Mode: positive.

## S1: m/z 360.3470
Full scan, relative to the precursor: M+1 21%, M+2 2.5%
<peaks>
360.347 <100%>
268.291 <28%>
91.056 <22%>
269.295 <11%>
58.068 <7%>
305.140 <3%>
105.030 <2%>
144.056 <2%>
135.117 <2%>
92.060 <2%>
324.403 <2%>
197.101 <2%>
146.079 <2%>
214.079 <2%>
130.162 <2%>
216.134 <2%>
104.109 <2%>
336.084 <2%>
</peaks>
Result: Tentative composition C21H46NO3+. This spectrum alone may not be enough to confirm it. tR 12.9 min. Collision energy 15.

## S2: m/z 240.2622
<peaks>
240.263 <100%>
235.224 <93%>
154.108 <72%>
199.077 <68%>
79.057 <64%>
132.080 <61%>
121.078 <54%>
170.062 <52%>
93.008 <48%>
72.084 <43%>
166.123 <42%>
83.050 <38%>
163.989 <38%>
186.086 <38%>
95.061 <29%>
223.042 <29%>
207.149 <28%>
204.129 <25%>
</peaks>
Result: No formula scored well. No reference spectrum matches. The spectrum may be mixed. tR 12.9 min. Collision energy 15.

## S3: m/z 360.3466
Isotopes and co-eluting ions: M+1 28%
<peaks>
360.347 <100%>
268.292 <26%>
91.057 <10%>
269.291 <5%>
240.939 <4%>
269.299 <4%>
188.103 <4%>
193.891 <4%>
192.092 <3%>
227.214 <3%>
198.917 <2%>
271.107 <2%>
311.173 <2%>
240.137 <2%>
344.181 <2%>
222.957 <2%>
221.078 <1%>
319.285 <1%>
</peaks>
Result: Tentative composition C21H46NO3+. This spectrum alone may not be enough to confirm it. tR 12.8 min. Collision energy 15.

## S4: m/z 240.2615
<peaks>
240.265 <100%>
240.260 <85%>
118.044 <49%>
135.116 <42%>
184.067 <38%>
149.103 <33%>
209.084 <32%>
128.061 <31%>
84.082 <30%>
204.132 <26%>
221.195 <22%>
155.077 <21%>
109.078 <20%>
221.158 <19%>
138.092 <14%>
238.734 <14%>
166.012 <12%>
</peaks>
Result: No formula scored well. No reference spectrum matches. The spectrum may be mixed. tR 12.7 min. Collision energy 15.

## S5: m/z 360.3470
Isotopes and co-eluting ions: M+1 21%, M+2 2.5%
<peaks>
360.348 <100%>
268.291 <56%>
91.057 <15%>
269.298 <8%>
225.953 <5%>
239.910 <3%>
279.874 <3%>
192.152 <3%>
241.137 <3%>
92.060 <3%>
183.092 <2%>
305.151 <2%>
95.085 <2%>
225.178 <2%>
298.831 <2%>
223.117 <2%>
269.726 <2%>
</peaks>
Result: Tentative composition C21H46NO3+. This spectrum alone may not be enough to confirm it. tR 12.9 min. Collision energy 15.

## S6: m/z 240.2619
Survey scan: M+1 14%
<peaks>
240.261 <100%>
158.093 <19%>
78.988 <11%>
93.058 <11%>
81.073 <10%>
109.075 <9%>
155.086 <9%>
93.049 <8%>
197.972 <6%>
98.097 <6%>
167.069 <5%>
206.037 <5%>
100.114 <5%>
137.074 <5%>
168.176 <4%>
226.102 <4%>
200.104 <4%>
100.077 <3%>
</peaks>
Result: No formula scored well. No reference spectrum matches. tR 12.4 min. Collision energy 15.

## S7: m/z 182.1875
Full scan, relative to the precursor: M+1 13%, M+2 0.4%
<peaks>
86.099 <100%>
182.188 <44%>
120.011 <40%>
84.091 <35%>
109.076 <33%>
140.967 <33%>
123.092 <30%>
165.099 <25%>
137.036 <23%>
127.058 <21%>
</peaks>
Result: No formula scored well. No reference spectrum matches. tR 12.8 min. Collision energy 15.

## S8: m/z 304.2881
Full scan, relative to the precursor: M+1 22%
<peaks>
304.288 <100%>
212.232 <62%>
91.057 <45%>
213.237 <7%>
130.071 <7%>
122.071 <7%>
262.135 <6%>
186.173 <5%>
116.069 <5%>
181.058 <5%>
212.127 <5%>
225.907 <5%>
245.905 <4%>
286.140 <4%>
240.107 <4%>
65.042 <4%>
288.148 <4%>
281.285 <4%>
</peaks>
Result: No formula scored well. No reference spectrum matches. tR 12.4 min. Collision energy 15.

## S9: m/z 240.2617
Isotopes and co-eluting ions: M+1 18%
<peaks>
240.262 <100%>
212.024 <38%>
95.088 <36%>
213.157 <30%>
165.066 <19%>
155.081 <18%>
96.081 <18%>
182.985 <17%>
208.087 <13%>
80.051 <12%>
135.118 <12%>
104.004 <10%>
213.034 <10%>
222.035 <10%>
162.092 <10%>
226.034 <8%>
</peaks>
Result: No formula scored well. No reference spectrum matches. tR 12.9 min. Collision energy 15.

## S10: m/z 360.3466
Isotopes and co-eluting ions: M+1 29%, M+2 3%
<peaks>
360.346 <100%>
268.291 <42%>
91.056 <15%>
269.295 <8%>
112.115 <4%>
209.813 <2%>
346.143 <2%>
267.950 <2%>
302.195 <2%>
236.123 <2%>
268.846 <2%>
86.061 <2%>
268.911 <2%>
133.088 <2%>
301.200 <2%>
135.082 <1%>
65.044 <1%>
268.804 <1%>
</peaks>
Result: Tentative composition C21H46NO3+. This spectrum alone may not be enough to confirm it. tR 12.5 min. Collision energy 15.

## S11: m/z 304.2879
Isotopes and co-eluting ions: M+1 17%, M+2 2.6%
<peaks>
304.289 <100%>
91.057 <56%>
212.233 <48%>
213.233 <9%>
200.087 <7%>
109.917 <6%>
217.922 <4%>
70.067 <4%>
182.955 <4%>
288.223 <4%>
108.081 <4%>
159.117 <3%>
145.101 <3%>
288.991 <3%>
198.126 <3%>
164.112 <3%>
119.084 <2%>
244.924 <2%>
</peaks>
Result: Fragments with one fitting formula: 70.067 C4H8N+. No formula scored well. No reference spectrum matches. tR 12.5 min. Collision energy 15.

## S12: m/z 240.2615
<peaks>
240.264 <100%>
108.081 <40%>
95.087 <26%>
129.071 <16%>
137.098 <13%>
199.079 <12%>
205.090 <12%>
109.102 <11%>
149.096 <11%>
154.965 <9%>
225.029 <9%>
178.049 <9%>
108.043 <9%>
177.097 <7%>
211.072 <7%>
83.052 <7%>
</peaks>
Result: No formula scored well. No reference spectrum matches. The spectrum may be mixed. tR 12.7 min. Collision energy 15.

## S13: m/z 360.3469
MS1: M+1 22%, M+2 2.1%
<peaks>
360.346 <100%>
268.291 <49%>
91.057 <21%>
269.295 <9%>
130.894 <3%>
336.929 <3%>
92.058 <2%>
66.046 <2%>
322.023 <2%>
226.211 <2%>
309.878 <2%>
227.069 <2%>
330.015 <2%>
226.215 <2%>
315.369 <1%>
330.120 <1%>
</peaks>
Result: Tentative composition C21H46NO3+. This spectrum alone may not be enough to confirm it. tR 12.3 min. Collision energy 15.

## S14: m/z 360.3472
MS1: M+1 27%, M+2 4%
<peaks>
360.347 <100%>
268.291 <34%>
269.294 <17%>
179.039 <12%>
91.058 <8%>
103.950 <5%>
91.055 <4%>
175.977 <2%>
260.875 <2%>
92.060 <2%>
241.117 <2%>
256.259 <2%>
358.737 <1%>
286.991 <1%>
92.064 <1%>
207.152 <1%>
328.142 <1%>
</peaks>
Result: Tentative composition C21H46NO3+. This spectrum alone may not be enough to confirm it. tR 13.3 min. Collision energy 15.

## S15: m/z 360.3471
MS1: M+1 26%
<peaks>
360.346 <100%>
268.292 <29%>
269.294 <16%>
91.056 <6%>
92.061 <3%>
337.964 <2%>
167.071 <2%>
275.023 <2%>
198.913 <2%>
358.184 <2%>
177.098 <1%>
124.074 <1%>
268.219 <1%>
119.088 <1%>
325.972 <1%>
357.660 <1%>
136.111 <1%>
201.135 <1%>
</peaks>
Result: Tentative composition C21H46NO3+. This spectrum alone may not be enough to confirm it. tR 13.0 min. Collision energy 15.

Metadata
Acquired on: Waters SYNAPT G2-S
